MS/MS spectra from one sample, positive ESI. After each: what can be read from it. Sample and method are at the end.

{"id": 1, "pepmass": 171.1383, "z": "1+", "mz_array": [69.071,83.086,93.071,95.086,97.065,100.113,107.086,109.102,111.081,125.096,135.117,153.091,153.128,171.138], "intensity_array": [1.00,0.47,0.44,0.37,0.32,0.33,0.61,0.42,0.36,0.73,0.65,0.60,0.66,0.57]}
Low-mass fragments fit 125.096 C8H13O+, 111.081 C7H11O+, 109.102 C8H13+, 100.113 C6H14N+, 97.065 C6H9O+, 95.086 C7H11+, 83.086 C6H11+, 69.071 C5H9+. No formula scored well. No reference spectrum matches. Elutes at 864 s.

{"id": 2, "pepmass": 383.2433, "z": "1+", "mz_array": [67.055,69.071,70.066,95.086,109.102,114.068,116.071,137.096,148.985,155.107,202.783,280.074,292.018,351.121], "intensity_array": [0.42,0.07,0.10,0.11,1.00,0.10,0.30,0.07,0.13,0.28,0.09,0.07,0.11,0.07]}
Low-mass fragments fit 116.071 C5H10NO2+, 109.102 C8H13+, 95.086 C7H11+, 70.066 C4H8N+, 69.071 C5H9+, 67.055 C5H7+. No formula scored well. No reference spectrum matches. Elutes at 869 s.

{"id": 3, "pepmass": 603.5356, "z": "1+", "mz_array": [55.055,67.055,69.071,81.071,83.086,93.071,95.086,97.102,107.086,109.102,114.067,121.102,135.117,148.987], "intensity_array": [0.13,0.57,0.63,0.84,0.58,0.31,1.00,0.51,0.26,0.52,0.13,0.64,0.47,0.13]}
Low-mass fragments fit 121.102 C9H13+, 114.067 C4H8N3O+, 109.102 C8H13+, 107.086 C8H11+, 97.102 C7H13+, 95.086 C7H11+, 93.071 C7H9+, 83.086 C6H11+, 81.071 C6H9+, 69.071 C5H9+, 67.055 C5H7+, 55.055 C4H7+. No formula scored well. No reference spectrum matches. Elutes at 875 s.

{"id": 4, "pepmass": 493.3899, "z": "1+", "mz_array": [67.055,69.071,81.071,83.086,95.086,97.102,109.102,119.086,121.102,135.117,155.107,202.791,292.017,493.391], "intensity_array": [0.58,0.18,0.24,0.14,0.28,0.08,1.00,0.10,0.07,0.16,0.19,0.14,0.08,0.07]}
Low-mass fragments fit 121.102 C9H13+, 119.086 C9H11+, 109.102 C8H13+, 97.102 C7H13+, 95.086 C7H11+, 83.086 C6H11+, 81.071 C6H9+, 69.071 C5H9+, 67.055 C5H7+. No formula scored well. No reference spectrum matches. Elutes at 875 s.

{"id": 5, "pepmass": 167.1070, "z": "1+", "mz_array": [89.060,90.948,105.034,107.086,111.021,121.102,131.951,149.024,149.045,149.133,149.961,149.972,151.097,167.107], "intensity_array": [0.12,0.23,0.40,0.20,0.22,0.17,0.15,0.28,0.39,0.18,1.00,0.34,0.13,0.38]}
Low-mass fragments fit 121.102 C9H13+, 107.086 C8H11+, 89.060 C4H9O2+. No formula scored well. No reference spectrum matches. Elutes at 876 s.

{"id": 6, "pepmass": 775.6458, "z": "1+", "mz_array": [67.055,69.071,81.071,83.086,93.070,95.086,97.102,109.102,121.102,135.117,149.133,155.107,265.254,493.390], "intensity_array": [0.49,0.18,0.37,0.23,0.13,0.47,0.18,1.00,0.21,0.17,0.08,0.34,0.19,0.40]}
Low-mass fragments fit 149.133 C11H17+, 121.102 C9H13+, 109.102 C8H13+, 97.102 C7H13+, 95.086 C7H11+, 93.070 C7H9+, 83.086 C6H11+, 81.071 C6H9+, 69.071 C5H9+, 67.055 C5H7+. No formula scored well. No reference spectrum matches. Elutes at 883 s.

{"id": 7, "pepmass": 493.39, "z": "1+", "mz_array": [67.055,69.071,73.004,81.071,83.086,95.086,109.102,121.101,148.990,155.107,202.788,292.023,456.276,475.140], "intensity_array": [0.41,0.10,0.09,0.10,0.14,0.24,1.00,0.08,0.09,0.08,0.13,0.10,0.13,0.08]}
Low-mass fragments fit 121.101 C9H13+, 109.102 C8H13+, 95.086 C7H11+, 83.086 C6H11+, 81.071 C6H9+, 69.071 C5H9+, 67.055 C5H7+. No formula scored well. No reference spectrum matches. Elutes at 901 s.

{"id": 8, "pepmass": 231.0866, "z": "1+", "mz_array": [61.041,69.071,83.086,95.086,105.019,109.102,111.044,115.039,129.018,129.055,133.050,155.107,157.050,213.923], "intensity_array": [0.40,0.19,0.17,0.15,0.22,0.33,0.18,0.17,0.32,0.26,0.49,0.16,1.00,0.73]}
Low-mass fragments fit 115.039 C5H7O3+, 111.044 C6H7O2+, 105.019 C3H5O4+, 95.086 C7H11+, 83.086 C6H11+, 69.071 C5H9+. No formula scored well. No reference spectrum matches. Elutes at 937 s.

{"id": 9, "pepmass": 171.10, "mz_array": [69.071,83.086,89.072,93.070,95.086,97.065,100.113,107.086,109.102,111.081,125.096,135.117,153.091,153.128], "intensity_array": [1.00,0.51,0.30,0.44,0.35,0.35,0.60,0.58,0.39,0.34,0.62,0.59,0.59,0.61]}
Low-mass fragments fit 125.096 C8H13O+, 97.065 C6H9O+. No formula scored well. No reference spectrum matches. Elutes at 970 s.

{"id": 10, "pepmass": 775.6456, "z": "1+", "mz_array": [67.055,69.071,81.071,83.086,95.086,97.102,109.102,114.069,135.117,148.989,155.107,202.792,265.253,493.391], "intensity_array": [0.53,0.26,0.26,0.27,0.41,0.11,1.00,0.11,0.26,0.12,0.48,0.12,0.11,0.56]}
Low-mass fragments fit 109.102 C8H13+, 97.102 C7H13+, 95.086 C7H11+, 83.086 C6H11+, 81.071 C6H9+, 69.071 C5H9+, 67.055 C5H7+. No formula scored well. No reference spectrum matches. Elutes at 979 s.

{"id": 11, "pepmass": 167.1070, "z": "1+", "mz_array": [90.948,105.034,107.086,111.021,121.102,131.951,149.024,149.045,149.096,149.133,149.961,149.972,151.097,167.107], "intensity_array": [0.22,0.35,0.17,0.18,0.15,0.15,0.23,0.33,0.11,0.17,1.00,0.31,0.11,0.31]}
Low-mass fragments fit 121.102 C9H13+, 107.086 C8H11+. No formula scored well. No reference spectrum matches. Elutes at 981 s.

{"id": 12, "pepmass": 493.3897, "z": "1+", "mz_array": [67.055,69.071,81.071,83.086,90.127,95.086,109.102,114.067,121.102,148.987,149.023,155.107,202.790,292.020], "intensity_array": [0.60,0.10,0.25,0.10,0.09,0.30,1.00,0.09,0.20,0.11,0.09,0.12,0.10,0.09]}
Low-mass fragments fit 121.102 C9H13+, 109.102 C8H13+, 95.086 C7H11+, 83.086 C6H11+, 81.071 C6H9+, 69.071 C5H9+, 67.055 C5H7+. No formula scored well. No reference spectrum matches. Elutes at 1002 s.

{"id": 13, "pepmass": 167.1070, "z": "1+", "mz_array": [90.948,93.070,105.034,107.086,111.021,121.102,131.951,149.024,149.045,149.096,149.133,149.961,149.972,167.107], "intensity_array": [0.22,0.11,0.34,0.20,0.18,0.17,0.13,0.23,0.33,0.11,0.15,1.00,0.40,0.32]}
Low-mass fragments fit 121.102 C9H13+, 107.086 C8H11+, 93.070 C7H9+. No formula scored well. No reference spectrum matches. Elutes at 1027 s.

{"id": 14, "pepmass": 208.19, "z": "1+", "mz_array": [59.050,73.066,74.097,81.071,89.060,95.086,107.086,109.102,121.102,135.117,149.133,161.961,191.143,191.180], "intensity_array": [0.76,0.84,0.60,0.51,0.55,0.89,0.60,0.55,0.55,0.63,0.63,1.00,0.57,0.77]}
Low-mass fragments fit 74.097 C4H12N+. No formula scored well. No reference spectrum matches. Elutes at 1067 s.

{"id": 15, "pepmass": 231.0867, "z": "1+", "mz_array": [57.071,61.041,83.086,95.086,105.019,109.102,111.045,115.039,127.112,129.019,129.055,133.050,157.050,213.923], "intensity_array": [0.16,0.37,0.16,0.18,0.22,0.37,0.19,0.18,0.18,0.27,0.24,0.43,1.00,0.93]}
Low-mass fragments fit 115.039 C5H7O3+, 111.045 C6H7O2+, 105.019 C3H5O4+, 95.086 C7H11+, 83.086 C6H11+, 57.071 C4H9+. No formula scored well. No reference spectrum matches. Elutes at 1078 s.

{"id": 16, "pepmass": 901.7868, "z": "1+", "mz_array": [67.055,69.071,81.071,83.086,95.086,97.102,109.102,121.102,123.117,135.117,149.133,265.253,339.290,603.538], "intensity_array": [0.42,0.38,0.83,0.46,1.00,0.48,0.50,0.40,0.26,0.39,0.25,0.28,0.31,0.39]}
Low-mass fragments fit 149.133 C11H17+, 123.117 C9H15+, 121.102 C9H13+, 109.102 C8H13+, 97.102 C7H13+, 95.086 C7H11+, 83.086 C6H11+, 81.071 C6H9+, 69.071 C5H9+, 67.055 C5H7+. No formula scored well. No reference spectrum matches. Elutes at 1106 s.

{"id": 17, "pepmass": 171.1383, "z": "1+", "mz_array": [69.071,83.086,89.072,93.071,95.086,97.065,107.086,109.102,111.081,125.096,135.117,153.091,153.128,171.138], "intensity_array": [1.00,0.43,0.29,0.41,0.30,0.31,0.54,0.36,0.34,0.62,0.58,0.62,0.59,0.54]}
Low-mass fragments fit 125.096 C8H13O+, 111.081 C7H11O+, 109.102 C8H13+, 97.065 C6H9O+, 95.086 C7H11+, 83.086 C6H11+, 69.071 C5H9+. No formula scored well. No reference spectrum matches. Elutes at 1150 s.

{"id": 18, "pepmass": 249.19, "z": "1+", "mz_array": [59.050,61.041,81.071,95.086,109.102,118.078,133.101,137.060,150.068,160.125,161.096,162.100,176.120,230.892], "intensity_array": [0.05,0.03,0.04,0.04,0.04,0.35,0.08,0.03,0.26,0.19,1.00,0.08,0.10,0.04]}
Low-mass fragments fit 59.050 C3H7O+. No formula scored well. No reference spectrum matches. Elutes at 1201 s.

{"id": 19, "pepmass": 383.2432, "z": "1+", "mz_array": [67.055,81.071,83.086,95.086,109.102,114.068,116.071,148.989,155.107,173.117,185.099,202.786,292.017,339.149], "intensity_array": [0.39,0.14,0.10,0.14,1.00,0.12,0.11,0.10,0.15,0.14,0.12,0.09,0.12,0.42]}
Low-mass fragments fit 116.071 C5H10NO2+, 109.102 C8H13+, 95.086 C7H11+, 83.086 C6H11+, 81.071 C6H9+, 67.055 C5H7+. No formula scored well. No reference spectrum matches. Elutes at 1222 s.

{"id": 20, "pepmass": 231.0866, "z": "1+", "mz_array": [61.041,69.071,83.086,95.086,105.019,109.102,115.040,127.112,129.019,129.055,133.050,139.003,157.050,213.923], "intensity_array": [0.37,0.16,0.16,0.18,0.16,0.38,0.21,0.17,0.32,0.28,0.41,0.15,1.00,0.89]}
Low-mass fragments fit 129.055 C6H9O3+, 127.112 C8H15O+, 115.040 C5H7O3+, 105.019 C3H5O4+, 95.086 C7H11+, 83.086 C6H11+, 69.071 C5H9+. No formula scored well. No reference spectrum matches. Elutes at 1226 s.

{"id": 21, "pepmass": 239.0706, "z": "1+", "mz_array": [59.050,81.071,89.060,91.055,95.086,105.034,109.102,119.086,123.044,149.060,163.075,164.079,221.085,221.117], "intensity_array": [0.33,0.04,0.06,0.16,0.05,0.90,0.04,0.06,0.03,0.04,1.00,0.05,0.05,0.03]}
Low-mass fragments fit 95.086 C7H11+, 91.055 C7H7+, 89.060 C4H9O2+, 59.050 C3H7O+. Often a marker: 91.055 (benzyl or tropylium); isomers are possible. No formula scored well. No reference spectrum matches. Elutes at 1293 s.

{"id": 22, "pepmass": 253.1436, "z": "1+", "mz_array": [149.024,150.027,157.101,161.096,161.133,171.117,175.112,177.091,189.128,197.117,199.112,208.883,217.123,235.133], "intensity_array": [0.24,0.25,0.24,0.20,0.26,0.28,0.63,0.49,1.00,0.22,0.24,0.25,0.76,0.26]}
Low-mass fragments fit 161.133 C12H17+. No formula scored well. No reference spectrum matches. Elutes at 1331 s.

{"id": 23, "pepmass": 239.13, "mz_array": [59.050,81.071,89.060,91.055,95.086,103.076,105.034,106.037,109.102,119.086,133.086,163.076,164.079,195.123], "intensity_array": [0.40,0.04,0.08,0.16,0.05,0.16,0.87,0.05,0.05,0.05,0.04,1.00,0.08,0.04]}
Low-mass fragments fit 109.102 C8H13+, 103.076 C5H11O2+, 91.055 C7H7+, 89.060 C4H9O2+, 59.050 C3H7O+. Often a marker: 91.055 (benzyl or tropylium); isomers are possible. No formula scored well. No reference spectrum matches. Elutes at 1377 s.

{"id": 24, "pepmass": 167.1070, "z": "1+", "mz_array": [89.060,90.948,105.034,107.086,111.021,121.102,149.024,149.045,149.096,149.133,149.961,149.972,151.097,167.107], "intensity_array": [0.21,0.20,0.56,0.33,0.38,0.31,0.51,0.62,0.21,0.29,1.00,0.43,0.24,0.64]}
Low-mass fragments fit 121.102 C9H13+, 107.086 C8H11+, 89.060 C4H9O2+. Often a marker: 89.060 (polyethylene glycol unit); isomers are possible. No formula scored well. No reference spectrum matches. Elutes at 1394 s.

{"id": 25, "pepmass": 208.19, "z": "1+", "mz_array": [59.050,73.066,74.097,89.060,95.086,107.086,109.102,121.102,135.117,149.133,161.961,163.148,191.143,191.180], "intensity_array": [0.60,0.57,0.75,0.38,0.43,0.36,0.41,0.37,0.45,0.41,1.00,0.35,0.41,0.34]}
Low-mass fragments fit 74.097 C4H12N+. No formula scored well. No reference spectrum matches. Elutes at 1396 s.

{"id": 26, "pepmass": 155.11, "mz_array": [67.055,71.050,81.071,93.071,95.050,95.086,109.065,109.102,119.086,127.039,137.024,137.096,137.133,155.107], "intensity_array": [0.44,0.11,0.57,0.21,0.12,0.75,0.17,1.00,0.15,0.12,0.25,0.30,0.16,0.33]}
No formula scored well. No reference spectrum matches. Elutes at 1396 s.

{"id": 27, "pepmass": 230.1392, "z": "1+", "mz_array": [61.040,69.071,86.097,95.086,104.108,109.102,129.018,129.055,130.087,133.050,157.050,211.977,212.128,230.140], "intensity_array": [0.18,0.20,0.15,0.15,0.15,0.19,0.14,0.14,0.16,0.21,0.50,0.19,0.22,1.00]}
Low-mass fragments fit 109.102 C8H13+, 104.108 C5H14NO+, 95.086 C7H11+, 86.097 C5H12N+, 69.071 C5H9+. Often a marker: 104.108 (choline), 86.097 (leucine or isoleucine immonium); isomers are possible. No formula scored well. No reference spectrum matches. Elutes at 1409 s.

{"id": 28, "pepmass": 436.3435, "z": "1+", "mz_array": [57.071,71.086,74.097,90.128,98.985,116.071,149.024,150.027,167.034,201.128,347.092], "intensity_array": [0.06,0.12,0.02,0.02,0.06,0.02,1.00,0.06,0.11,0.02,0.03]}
Low-mass fragments fit 71.086 C5H11+, 57.071 C4H9+. No formula scored well. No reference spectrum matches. Elutes at 1430 s.

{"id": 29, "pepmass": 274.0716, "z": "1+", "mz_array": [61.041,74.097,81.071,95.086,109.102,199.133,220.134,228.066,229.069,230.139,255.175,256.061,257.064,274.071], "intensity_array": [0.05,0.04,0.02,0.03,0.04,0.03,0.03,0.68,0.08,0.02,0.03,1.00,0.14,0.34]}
No formula scored well. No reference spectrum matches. Elutes at 1437 s.

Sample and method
Sample origin: Aspergillus aculeatus
Mass spectrometer: Q Exactive
Data set: FAC-MS A terreus
Keywords: FAC-MS
